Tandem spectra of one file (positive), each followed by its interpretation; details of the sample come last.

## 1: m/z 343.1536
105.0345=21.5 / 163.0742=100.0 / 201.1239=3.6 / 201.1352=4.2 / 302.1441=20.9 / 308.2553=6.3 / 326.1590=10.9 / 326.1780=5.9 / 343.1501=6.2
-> Ion formula C20H23O5+; adduct and structure open. This scan alone may not settle the call. RT = 58 s

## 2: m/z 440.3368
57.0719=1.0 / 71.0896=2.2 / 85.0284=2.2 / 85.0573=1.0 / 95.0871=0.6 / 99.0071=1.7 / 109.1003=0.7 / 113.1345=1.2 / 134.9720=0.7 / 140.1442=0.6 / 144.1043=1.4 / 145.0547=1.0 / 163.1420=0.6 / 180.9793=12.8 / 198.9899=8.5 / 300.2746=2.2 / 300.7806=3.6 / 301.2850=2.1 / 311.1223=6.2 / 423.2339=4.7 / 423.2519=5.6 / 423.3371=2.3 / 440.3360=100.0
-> Low-mass fragments fit 99.0071 C4H3O3+, 85.0284 C4H5O2+. No formula scored well. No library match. RT = 58 s

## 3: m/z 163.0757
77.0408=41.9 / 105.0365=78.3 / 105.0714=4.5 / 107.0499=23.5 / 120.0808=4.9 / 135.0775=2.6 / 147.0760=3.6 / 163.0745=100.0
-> Ion formula probably C10H11O2+. This scan alone may not settle the call. RT = 59 s

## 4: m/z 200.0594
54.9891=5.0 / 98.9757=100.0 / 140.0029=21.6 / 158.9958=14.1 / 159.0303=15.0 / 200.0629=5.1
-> Reads as calcium adduct ion (CaC7H14NO3+). Confidence 0.58. RT = 59 s

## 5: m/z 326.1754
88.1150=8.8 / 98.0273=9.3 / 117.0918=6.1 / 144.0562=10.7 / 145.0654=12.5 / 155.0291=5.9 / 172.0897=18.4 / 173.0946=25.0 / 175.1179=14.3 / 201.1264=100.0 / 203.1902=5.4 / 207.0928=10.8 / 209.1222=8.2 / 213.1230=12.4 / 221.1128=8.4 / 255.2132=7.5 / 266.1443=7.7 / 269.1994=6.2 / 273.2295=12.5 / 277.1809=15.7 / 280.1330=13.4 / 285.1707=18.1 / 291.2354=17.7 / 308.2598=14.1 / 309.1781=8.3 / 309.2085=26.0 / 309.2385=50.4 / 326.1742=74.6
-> Ion formula probably C20H24NO3+. This scan alone may not settle the call. RT = 60 s

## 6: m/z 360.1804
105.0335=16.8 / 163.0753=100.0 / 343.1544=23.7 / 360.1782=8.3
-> Tentatively Di(propylene glycol) dibenzoate, CC(COCC(C)OC(=O)c1ccccc1)OC(=O)c1ccccc1 or a related isomer (C20H22O5, [M+NH4]+). Confidence 0.58. RT = 61 s.
Chance of each structure for C20H22O5 [M+NH4]+: Di(propylene glycol) dibenzoate, CC(COCC(C)OC(=O)c1ccccc1)OC(=O)c1ccccc1 (0.40); 3-(3-benzoyloxypropoxy)propyl benzoate, O=C(OCCCOCCCOC(=O)c1ccccc1)c1ccccc1 (0.08); 2-(2-benzoyloxypropoxy)propyl benzoate, CC(COC(=O)c1ccccc1)OCC(C)OC(=O)c1ccccc1 (0.04); 2-(1-benzoyloxypropan-2-yloxy)propyl benzoate, CC(COC(=O)c1ccccc1)OC(C)COC(=O)c1ccccc1 (0.03); none of these (0.45)
Peaks: 360.1782 C20H26NO5+ (precursor); 343.1544 C20H23O5+ (loss of NH3); 163.0753 C10H11O2+; 105.0335 C7H5O+

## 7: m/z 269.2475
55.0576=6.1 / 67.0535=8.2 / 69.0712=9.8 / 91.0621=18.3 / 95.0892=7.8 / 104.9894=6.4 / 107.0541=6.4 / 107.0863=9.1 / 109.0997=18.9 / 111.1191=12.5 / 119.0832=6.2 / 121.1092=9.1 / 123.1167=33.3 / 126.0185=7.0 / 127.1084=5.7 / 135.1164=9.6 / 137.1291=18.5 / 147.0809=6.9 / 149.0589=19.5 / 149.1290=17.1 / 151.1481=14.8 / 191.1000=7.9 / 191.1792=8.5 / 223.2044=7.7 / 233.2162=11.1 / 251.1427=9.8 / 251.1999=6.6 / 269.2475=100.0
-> Ion formula probably C17H33O2+. RT = 62 s

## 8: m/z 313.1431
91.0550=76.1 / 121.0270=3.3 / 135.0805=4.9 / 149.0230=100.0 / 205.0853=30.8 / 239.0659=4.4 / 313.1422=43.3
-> [M+H]+ of C19H20O4; probably Benzyl butyl phthalate, CCCCOC(=O)c1ccccc1C(=O)OCc1ccccc1 or a near isomer. Confidence 0.72. RT = 63 s.
Chance of each structure for C19H20O4 [M+H]+: Benzyl butyl phthalate, CCCCOC(=O)c1ccccc1C(=O)OCc1ccccc1 (0.72); none of these (0.28)
Peaks: 313.1422 C19H21O4+ (precursor); 205.0853 C12H13O3+; 149.0230 C8H5O3+; 135.0805 C9H11O+; 91.0550 C7H7+

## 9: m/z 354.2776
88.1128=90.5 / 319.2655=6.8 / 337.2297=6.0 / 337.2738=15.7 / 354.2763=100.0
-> Low-mass fragments fit 88.1128 C5H14N+. Candidate ion formulas, none certain: C24H36NO+ (score 0.41, explains 34%). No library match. RT = 68 s

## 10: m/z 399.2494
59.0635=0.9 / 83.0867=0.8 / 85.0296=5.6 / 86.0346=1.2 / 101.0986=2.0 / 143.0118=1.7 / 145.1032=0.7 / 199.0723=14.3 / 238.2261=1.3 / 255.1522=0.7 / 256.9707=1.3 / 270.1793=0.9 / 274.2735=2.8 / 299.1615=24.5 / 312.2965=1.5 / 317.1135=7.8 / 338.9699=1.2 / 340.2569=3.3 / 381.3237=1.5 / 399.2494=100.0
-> Tentatively Tri(butoxyethyl)phosphate, CCCCOCCOP(=O)(OCCOCCCC)OCCOCCCC or a related isomer (C18H39O7P, [M+H]+). This scan alone may not settle the call. Confidence 0.53. RT = 70 s.
Chance of each structure for C18H39O7P [M+H]+: Tri(butoxyethyl)phosphate, CCCCOCCOP(=O)(OCCOCCCC)OCCOCCCC (0.12); none of these (0.88)
Peaks: 399.2494 C18H40O7P+ (precursor); 299.1615 C12H28O6P+; 199.0723 C6H16O5P+

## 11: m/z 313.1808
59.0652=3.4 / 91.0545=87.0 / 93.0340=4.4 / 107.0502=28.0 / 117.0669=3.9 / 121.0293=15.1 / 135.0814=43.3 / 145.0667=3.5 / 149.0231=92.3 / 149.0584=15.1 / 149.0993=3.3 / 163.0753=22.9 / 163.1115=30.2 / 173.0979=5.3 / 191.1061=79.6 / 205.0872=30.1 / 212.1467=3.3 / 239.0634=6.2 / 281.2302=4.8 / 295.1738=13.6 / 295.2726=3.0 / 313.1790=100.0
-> Ion C20H25O3+, likely [M+H]+ of C20H24O3; structure open. Confidence 0.85. RT = 72 s.
Peaks: 313.1790 C20H25O3+ (precursor); 205.0872 C12H13O3+; 191.1061 C12H15O2+; 163.1115 C11H15O+; 163.0753 C10H11O2+; 149.0231 C8H5O3+; 135.0814 C9H11O+; 121.0293 C7H5O2+; 107.0502 C7H7O+; 93.0340 C6H5O+; 91.0545 C7H7+

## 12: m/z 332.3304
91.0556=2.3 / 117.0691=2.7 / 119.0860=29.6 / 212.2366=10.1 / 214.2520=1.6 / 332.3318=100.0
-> [M]+ of C23H42N; probably dodecyl-[(4-ethylphenyl)methyl]-dimethylazanium, CCCCCCCCCCCC[N+](C)(C)Cc1ccc(CC)cc1 or a near isomer. Confidence 0.72. RT = 72 s.
Chance of each structure for C23H42N [M]+: dodecyl-[(4-ethylphenyl)methyl]-dimethylazanium, CCCCCCCCCCCC[N+](C)(C)Cc1ccc(CC)cc1 (0.72); none of these (0.28)
Peaks: 332.3318 C23H42N+ (precursor); 214.2520 C14H32N+; 212.2366 C14H30N+; 119.0860 C9H11+; 117.0691 C9H9+

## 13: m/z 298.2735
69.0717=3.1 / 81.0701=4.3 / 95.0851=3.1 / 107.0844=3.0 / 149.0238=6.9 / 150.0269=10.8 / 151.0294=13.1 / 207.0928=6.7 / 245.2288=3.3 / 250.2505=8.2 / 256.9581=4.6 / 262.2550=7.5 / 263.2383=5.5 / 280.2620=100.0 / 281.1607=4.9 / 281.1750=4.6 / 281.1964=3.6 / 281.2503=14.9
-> Ion C18H36NO2+, likely [M+H]+ of C18H35NO2; structure open. Confidence 0.93. RT = 80 s.
Peaks: 280.2620 C18H34NO+ (loss of H2O); 263.2383 C18H31O+ (loss of H2O + NH3); 81.0701 C6H9+

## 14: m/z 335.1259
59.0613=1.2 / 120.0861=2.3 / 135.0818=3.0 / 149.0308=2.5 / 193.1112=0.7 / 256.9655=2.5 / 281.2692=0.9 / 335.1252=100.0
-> Ion formula probably C19H20NaO4+. This ion alone may not settle the call. RT = 80 s

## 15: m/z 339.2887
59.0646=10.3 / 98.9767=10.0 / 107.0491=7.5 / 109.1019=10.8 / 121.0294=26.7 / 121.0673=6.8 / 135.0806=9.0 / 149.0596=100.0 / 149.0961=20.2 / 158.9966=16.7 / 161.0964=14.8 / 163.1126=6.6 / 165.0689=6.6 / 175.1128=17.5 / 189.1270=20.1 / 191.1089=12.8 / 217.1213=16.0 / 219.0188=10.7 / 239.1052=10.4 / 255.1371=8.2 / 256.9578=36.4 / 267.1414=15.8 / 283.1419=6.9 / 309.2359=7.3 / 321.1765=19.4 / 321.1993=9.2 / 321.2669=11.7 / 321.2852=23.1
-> Low-mass fragments fit 109.1019 C8H13+. No formula scored well. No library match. RT = 80 s

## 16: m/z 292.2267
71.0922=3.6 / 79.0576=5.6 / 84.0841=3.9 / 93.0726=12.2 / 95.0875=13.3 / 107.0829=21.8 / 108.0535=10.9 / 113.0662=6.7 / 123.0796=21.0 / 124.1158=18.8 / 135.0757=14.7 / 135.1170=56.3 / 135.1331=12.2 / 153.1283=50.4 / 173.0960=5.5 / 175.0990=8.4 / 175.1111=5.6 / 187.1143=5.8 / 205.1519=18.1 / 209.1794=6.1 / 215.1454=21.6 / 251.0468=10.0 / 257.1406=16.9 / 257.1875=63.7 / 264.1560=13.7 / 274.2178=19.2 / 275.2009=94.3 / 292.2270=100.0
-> Ion formula probably C18H30NO2+. This scan alone may not settle the call. RT = 83 s

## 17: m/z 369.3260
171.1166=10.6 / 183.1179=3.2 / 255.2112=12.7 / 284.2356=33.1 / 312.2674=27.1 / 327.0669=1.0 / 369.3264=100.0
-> Ion C25H41N2+, likely [M+H]+ of C25H40N2; structure open. Confidence 0.89. RT = 83 s.
Peaks: 369.3264 C25H41N2+ (precursor); 312.2674 C22H34N+ (loss of C3H7N); 284.2356 C20H30N+ (loss of C5H11N); 255.2112 C19H27+; 183.1179 C14H15+; 171.1166 C13H15+

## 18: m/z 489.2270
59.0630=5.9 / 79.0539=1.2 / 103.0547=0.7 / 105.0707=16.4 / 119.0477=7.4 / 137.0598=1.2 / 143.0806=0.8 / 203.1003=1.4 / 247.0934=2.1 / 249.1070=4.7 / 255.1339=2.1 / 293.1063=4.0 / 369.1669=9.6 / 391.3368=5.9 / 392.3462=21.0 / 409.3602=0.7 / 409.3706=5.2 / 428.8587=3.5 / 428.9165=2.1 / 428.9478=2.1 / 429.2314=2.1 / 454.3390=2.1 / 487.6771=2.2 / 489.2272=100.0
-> Low-mass fragments fit 105.0707 C8H9+, 79.0539 C6H7+. No formula scored well. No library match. RT = 86 s

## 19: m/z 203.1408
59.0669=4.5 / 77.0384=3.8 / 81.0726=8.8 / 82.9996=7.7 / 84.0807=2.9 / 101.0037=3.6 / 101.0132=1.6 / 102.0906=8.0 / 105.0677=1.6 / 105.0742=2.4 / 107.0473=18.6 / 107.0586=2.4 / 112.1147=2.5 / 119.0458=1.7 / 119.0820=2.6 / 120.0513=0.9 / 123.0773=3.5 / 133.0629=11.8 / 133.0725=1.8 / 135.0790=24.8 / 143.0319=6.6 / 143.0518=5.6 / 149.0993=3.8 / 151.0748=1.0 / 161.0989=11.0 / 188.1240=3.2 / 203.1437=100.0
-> Neutral losses: C5H8 to 135.0790. Low-mass fragments fit 84.0807 C5H10N+. No formula scored well. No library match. RT = 87 s

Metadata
Organism: Mus musculus
Time: 16 weeks of age
Strain: C57BL/6
Treatment: control diet
Material: dorsal root ganglia
Data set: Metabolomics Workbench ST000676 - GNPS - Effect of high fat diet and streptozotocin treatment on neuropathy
